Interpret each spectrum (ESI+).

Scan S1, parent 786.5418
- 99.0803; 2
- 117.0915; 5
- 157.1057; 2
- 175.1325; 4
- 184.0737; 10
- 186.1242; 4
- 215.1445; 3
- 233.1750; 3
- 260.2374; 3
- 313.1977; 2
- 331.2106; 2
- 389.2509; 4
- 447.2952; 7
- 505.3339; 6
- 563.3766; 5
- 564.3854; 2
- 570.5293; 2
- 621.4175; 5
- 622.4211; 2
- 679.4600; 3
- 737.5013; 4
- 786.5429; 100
Tentative composition C44H78NNaO7P+. Another ion of the same compound would help confirm this. Confidence 0.81. Observed at 577 s.
Annotated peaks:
m/z 99.0803 C6H11O+
m/z 117.0915 C6H13O2+
m/z 175.1325 C9H19O3+
m/z 233.1750 C12H25O4+
m/z 260.2374 C18H30N+
m/z 505.3339 C29H48NO4P+•
m/z 621.4175 C35H60NO6P+•
m/z 679.4600 C38H66NO7P+•
m/z 786.5429 precursor

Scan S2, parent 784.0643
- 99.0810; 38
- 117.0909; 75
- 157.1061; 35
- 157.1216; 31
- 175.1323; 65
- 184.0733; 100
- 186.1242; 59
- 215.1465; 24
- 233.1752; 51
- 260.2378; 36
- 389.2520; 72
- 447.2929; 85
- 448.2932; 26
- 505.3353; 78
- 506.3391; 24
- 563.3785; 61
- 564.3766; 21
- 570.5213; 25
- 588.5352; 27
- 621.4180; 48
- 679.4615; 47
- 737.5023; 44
Fragments with one fitting formula: 99.0810 C6H11O+. Formula: undetermined. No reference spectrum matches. Observed at 578 s.

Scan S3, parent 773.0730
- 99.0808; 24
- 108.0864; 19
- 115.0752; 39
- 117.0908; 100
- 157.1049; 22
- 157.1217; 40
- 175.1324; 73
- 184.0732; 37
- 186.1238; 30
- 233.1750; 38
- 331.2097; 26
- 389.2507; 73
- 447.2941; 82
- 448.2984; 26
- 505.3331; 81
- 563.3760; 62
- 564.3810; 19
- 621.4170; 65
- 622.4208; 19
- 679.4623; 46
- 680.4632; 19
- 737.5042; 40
Fragments with one fitting formula: 99.0808 C6H11O+. Formula: undetermined. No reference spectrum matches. Observed at 579 s.

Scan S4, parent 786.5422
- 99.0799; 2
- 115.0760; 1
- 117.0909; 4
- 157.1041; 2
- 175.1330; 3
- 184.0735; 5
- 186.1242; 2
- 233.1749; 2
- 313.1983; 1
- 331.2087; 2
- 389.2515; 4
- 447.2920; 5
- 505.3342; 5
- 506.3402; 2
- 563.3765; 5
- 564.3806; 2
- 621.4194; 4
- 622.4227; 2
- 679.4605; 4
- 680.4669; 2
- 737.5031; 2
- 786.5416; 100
Tentative composition C44H78NNaO7P+. Another ion of the same compound would help confirm this. Confidence 0.73. Observed at 580 s.
Annotated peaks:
m/z 99.0799 C6H11O+
m/z 115.0760 C6H11O2+
m/z 117.0909 C6H13O2+
m/z 175.1330 C9H19O3+
m/z 233.1749 C12H25O4+
m/z 447.2920 C26H42NO3P+•
m/z 505.3342 C29H48NO4P+•
m/z 679.4605 C38H66NO7P+•
m/z 786.5416 precursor

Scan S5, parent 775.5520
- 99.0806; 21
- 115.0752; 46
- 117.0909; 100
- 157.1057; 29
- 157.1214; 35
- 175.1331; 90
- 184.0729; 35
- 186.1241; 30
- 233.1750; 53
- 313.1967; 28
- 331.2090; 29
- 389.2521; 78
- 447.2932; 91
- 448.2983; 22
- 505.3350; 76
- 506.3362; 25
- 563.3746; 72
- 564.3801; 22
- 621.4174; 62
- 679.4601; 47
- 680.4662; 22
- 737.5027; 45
Fragments with one fitting formula: 99.0806 C6H11O+. Formula: undetermined. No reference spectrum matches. Observed at 580 s.

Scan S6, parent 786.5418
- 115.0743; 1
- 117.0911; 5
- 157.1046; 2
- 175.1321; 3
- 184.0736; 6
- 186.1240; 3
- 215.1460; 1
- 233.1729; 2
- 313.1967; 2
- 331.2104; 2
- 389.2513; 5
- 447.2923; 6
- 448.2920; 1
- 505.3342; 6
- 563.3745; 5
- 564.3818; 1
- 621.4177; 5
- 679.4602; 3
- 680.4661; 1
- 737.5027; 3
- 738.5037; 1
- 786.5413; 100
Tentative composition C44H78NNaO7P+. Another ion of the same compound would help confirm this. Confidence 0.66. Observed at 582 s.
Annotated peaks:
m/z 117.0911 C6H13O2+
m/z 175.1321 C9H19O3+
m/z 313.1967 C24H25+
m/z 447.2923 C26H42NO3P+•
m/z 505.3342 C29H48NO4P+•
m/z 621.4177 C35H60NO6P+•
m/z 679.4602 C38H66NO7P+•
m/z 786.5413 precursor

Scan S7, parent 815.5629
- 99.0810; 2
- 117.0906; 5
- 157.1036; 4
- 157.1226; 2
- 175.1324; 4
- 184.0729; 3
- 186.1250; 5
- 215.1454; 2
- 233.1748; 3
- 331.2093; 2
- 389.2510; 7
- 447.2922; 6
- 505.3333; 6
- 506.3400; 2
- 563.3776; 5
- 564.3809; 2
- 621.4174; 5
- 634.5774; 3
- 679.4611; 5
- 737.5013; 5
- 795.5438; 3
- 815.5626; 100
Fragments with one fitting formula: 157.1226 C9H17O2+, 99.0810 C6H11O+. Formula: undetermined. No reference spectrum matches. Observed at 590 s.

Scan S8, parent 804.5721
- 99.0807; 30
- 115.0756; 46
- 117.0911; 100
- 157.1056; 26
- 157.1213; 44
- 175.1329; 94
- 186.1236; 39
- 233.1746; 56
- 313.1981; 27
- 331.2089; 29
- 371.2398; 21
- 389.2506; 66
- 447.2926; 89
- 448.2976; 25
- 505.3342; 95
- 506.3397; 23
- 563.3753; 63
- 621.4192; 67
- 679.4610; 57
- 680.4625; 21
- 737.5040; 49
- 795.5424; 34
Fragments with one fitting formula: 115.0756 C6H11O2+, 99.0807 C6H11O+. Formula: undetermined. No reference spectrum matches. Observed at 592 s.

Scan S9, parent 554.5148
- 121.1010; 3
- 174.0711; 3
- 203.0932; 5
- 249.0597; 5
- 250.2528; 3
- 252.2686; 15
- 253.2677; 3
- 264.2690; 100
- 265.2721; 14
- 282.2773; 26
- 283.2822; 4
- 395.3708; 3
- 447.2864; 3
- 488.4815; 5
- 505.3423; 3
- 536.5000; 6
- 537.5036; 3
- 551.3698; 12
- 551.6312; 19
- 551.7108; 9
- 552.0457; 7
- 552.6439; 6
Tentatively the lipid Cer 34:1;O3 (C34H67NO4, [M+H]+). A better scan would help confirm this. Confidence 0.51. Observed at 595 s.
Annotated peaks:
m/z 252.2686 C17H34N+
m/z 264.2690 C18H34N+
m/z 488.4815 C33H62NO+ loss of CH6O3

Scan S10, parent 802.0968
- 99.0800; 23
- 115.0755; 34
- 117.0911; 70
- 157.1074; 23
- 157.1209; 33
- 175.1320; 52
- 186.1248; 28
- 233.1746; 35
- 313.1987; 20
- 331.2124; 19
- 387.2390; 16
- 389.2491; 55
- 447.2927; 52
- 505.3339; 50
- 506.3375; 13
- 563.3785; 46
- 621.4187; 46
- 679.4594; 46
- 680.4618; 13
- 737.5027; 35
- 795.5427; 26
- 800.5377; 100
Fragments with one fitting formula: 115.0755 C6H11O2+. Formula: undetermined. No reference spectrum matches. Observed at 596 s.

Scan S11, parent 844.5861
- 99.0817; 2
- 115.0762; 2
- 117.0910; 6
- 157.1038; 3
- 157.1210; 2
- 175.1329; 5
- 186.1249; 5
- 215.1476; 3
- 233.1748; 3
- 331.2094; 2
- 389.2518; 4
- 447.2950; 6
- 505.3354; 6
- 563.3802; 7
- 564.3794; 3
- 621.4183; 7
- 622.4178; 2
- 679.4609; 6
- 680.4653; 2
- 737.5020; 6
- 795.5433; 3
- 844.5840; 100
Fragments with one fitting formula: 115.0762 C6H11O2+. Formula: undetermined. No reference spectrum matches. Observed at 602 s.

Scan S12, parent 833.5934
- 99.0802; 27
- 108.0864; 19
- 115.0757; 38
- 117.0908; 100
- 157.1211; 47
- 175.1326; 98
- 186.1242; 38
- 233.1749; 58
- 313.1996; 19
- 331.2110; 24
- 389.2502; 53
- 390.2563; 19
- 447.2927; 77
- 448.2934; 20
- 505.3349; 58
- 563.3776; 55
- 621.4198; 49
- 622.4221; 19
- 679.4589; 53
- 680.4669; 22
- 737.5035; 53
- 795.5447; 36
Fragments with one fitting formula: 115.0757 C6H11O2+. Formula: undetermined. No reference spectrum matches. Observed at 602 s.

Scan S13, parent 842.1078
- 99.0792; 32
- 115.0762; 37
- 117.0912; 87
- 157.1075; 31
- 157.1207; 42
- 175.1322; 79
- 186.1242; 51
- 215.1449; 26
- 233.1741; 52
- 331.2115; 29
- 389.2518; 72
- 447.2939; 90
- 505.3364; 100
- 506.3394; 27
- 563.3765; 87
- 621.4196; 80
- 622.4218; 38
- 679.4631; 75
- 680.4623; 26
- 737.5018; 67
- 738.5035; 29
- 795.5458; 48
Fragments with one fitting formula: 157.1075 C6H13N4O+, 117.0912 C6H13O2+, 115.0762 C6H11O2+. Formula: undetermined. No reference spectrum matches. Observed at 602 s.

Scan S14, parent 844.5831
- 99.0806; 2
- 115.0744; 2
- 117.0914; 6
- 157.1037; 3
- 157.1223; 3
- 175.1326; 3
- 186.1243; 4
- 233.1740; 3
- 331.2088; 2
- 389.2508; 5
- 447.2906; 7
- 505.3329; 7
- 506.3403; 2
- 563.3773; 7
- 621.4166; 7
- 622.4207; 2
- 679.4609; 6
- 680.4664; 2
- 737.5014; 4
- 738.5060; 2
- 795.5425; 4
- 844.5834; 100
Fragments with one fitting formula: 117.0914 C6H13O2+, 99.0806 C6H11O+. Formula: undetermined. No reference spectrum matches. Observed at 605 s.

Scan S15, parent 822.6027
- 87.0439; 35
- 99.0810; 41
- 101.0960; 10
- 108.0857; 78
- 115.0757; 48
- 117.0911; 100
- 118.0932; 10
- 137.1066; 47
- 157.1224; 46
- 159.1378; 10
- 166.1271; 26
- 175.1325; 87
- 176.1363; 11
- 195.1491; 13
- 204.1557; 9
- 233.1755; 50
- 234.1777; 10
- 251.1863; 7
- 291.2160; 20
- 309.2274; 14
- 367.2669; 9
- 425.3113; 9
Fragments with one fitting formula: 137.1066 C8H13N2+, 115.0757 C6H11O2+, 99.0810 C6H11O+, 87.0439 C4H7O2+. Formula: undetermined. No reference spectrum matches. Observed at 605 s.

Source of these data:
Species: Homo sapiens
Acquired on: maXis
Preparation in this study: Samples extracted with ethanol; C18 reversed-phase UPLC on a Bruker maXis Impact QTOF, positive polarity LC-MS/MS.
Material: feces
Method: C18 RP-UPLC maXis Impact positive mode
Clinical group: healthy late preterm infant
Keywords: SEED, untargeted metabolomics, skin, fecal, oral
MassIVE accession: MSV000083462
